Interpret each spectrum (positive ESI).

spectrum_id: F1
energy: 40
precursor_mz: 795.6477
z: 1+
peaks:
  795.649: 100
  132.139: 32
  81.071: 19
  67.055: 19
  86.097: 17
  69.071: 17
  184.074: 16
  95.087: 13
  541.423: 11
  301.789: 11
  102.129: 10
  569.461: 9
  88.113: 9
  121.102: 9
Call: Small ions: 132.139 C7H18NO+, 121.102 C9H13+, 102.129 C6H16N+, 95.087 C7H11+, 88.113 C5H14N+, 86.097 C5H12N+, 81.071 C6H9+. Retention 556 s.

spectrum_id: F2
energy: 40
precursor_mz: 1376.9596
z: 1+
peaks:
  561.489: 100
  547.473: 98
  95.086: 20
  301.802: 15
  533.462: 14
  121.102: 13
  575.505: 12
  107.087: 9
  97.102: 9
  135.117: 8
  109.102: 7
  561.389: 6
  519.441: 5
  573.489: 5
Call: Small ions: 135.117 C10H15+, 121.102 C9H13+, 109.102 C8H13+, 107.087 C8H11+, 97.102 C7H13+, 95.086 C7H11+. Retention 541 s.

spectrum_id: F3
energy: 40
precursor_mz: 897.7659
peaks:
  81.071: 100  # C6H9+
  551.496: 94  # C37H63N2O+
  67.055: 94  # C5H7+
  95.086: 73  # C7H11+
  550.492: 66
  552.498: 60
  69.071: 56  # C5H9+
  79.055: 50  # C6H7+
  91.055: 48  # C7H7+
  93.071: 46  # C7H9+
  71.086: 36  # C5H11+
  83.086: 32  # C6H11+
  105.070: 29  # C8H9+
  121.101: 29  # C9H13+
Call: Best ion formula, uncertain: C56H101N2O6+. This ion alone may not settle the call. Retention 591 s.

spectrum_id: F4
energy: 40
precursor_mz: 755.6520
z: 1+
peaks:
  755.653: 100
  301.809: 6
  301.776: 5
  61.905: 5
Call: The ion is C47H88NaO5+. This ion alone may not settle the call. Retention 568 s.

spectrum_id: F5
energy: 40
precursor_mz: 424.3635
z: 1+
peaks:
  88.113: 100
  89.060: 24
  239.150: 18  # C10H23O6+
  301.812: 17
  301.770: 11
  133.086: 11
  113.060: 8  # C6H9O2+
  340.931: 7
  87.894: 7
  271.316: 7
  287.963: 6
  348.170: 6
  155.086: 6
  288.853: 6
Call: Best ion formula, uncertain: C22H50NO6+. Class: Organooxygen compounds. This scan alone may not settle the call. Retention 543 s.

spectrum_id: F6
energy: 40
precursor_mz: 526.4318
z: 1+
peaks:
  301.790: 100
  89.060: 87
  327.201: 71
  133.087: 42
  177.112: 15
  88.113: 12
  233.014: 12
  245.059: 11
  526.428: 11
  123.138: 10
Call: The ion is C27H60NO8+. This scan alone may not settle the call. Retention 532 s.

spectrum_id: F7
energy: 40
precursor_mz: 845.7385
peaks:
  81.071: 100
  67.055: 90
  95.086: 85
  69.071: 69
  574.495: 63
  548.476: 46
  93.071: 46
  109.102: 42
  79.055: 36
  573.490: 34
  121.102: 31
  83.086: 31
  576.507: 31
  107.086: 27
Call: Small ions: 121.102 C9H13+, 109.102 C8H13+, 107.086 C8H11+, 95.086 C7H11+, 93.071 C7H9+, 83.086 C6H11+, 81.071 C6H9+, 79.055 C6H7+, 69.071 C5H9+, 67.055 C5H7+. Retention 580 s.

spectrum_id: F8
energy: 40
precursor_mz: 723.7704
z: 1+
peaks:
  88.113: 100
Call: Small ions: 88.113 C5H14N+. Tentative formulas, best first: C47H99N2O2+, score 0.69. Retention 541 s.

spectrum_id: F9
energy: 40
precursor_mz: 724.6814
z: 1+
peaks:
  311.258: 100
  453.431: 73
  69.071: 66  # C5H9+
  689.643: 63
  57.071: 61  # C4H9+
  339.290: 54
  425.399: 54
  81.071: 50  # C6H9+
  95.086: 45  # C7H11+
  83.086: 42  # C6H11+
  71.086: 41  # C5H11+
  67.055: 39  # C5H7+
  55.055: 37  # C4H7+
  301.789: 37
Call: The ion is C45H90NO5+. Class: Glycerolipids. Retention 572 s.

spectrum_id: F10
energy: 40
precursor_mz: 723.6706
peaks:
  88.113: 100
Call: The ion is C45H88NO5+. Class: Glycerolipids. The selected precursor is its M+1 isotope peak. The spectrum may be mixed. Retention 541 s.

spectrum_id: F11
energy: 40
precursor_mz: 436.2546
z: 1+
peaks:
  113.060: 100  # C6H9O2+
  69.034: 11  # C4H5O+
Call: Tentatively C=C(C)C(=O)OCCOCCOCCOCCOCCOCCOC(=O)C(=C)C (C20H34O9, [M+NH4]+). Class: Carboxylic acids and derivatives. Retention 533 s.
Ranked candidates for C20H34O9 [M+NH4]+: C=C(C)C(=O)OCCOCCOCCOCCOCCOCCOC(=O)C(=C)C, p=68% | other, p=32%

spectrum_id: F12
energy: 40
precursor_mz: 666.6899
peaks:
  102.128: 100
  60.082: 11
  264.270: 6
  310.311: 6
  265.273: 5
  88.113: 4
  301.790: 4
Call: Small ions: 102.128 C6H16N+. Tentative formulas, best first: C47H88N+, score 0.59. Retention 529 s.

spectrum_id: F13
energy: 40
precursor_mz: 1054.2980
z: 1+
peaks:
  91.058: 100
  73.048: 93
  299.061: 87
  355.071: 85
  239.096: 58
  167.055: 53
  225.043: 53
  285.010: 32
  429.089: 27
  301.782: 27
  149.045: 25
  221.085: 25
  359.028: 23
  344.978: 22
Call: Likely siloxane background ion. Retention 537 s.

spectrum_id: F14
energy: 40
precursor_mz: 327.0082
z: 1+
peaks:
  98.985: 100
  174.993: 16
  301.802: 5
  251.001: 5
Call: Best ion formula, uncertain: C9H19Cl3O4P+. Retention 532 s.

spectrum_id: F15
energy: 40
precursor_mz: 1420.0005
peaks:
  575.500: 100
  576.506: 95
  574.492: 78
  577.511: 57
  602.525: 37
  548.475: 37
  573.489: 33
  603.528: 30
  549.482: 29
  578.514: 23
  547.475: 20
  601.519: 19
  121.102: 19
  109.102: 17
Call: Small ions: 121.102 C9H13+, 109.102 C8H13+. Retention 563 s.

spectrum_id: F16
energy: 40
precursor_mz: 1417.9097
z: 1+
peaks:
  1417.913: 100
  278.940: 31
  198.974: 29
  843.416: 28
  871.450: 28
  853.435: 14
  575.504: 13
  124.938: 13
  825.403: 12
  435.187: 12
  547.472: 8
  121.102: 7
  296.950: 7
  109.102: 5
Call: Small ions: 121.102 C9H13+, 109.102 C8H13+. Retention 551 s.

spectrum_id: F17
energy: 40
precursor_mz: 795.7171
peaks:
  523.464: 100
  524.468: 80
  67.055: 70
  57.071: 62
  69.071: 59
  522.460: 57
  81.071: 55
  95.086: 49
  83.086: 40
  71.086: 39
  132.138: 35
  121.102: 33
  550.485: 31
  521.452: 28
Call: Small ions: 121.102 C9H13+, 95.086 C7H11+, 83.086 C6H11+, 81.071 C6H9+, 71.086 C5H11+, 69.071 C5H9+, 67.055 C5H7+. Retention 585 s.

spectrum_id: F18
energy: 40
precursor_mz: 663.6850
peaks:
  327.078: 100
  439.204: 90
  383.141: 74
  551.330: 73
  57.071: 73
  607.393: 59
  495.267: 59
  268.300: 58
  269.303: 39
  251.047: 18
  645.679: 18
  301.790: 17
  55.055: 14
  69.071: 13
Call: Best ion formula, uncertain: C44H88NO2+. The selected precursor is its M+1 isotope peak. The spectrum may be mixed. Retention 537 s.

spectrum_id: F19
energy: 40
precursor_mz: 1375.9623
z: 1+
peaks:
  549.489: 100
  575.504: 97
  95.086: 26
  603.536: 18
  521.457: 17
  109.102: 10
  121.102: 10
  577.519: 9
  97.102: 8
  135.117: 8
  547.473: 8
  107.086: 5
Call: The ion is C75H141O17P2+. Some main peaks are unassigned, so the spectrum may be mixed. Retention 573 s.

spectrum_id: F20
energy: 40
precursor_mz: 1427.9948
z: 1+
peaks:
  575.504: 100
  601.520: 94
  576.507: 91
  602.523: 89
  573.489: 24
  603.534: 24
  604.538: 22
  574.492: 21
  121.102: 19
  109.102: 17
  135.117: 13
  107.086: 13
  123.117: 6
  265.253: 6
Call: The ion is C79H145O17P2+. Some main peaks are unassigned, so the spectrum may be mixed. Retention 581 s.

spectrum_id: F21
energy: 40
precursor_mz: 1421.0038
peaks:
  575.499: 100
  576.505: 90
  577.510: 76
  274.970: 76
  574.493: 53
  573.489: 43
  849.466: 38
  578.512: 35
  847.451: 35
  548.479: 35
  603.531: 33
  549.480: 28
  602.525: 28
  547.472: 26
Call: Unassigned. Retention 560 s.

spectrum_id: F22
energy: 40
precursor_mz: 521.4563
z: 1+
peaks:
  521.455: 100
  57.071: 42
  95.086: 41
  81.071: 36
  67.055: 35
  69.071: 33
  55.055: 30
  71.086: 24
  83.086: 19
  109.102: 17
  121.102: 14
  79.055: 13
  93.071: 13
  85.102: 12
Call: Small ions: 121.102 C9H13+, 109.102 C8H13+, 95.086 C7H11+, 93.071 C7H9+, 85.102 C6H13+, 83.086 C6H11+, 81.071 C6H9+, 79.055 C6H7+, 71.086 C5H11+, 69.071 C5H9+, 67.055 C5H7+. Retention 579 s.

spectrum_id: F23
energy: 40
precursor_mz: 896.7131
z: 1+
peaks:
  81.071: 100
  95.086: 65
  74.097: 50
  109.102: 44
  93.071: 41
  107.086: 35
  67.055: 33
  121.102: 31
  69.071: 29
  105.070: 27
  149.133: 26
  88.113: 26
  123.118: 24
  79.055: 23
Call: Small ions: 123.118 C9H15+, 121.102 C9H13+, 109.102 C8H13+, 107.086 C8H11+, 105.070 C8H9+, 95.086 C7H11+, 93.071 C7H9+, 88.113 C5H14N+, 81.071 C6H9+, 74.097 C4H12N+, 69.071 C5H9+, 67.055 C5H7+. Retention 561 s.

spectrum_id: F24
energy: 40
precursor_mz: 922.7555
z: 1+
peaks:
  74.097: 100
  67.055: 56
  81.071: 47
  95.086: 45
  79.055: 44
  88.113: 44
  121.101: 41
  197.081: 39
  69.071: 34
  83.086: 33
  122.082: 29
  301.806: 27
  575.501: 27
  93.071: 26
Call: Small ions: 122.082 C4H12NO3+, 121.101 C9H13+, 95.086 C7H11+, 93.071 C7H9+, 88.113 C5H14N+, 83.086 C6H11+, 81.071 C6H9+, 74.097 C4H12N+. Retention 570 s.

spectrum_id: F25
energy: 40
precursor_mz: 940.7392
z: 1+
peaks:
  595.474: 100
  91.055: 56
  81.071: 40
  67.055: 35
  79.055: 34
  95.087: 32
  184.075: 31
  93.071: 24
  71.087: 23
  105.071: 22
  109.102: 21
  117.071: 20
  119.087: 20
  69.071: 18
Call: Small ions: 119.087 C9H11+, 117.071 C9H9+, 109.102 C8H13+, 105.071 C8H9+, 95.087 C7H11+, 93.071 C7H9+, 91.055 C7H7+, 81.071 C6H9+. Commonly read as 91.055 (benzyl or tropylium), though other structures fit. Retention 547 s.

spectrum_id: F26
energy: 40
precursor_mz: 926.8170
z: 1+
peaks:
  102.128: 100
  85.102: 19  # C6H13+
Call: Best ion formula, uncertain: C59H108NO6+. Class: Glycerolipids. Retention 568 s.

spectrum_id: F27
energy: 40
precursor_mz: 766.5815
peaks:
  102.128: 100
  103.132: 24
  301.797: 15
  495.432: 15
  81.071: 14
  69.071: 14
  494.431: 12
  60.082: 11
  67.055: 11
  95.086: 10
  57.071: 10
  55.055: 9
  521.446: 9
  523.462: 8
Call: Small ions: 102.128 C6H16N+, 95.086 C7H11+, 81.071 C6H9+, 69.071 C5H9+, 67.055 C5H7+. The spectrum may be mixed. Retention 549 s.

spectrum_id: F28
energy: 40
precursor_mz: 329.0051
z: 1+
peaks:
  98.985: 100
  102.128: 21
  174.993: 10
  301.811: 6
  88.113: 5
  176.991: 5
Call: Best ion formula, uncertain: C9H19Cl3O4P+. The selected precursor is its M+2 isotope peak. Retention 540 s.

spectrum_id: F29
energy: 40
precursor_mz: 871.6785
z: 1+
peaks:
  871.679: 100  # C55H92NaO6+ precursor
  301.797: 36
  67.055: 19  # C5H7+
  81.071: 15  # C6H9+
  95.086: 14  # C7H11+
  91.055: 13  # C7H7+
  69.071: 9  # C5H9+
  93.071: 9  # C7H9+
  79.055: 9  # C6H7+
  643.468: 8
  121.102: 7  # C9H13+
  543.442: 7  # C33H60NaO4+
  617.455: 7
  351.230: 7
Call: The ion is C55H92NaO6+. Class: Glycerolipids. Retention 567 s.

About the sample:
Species: Homo sapiens; Rickettsia parkeri
Acquired on: Thermo Q Exactive HF hybrid Orbitrap
Material: A549 cells
Time: 4 days
Strain: A549
Treatment: Rickettsia parkeri infection
Study: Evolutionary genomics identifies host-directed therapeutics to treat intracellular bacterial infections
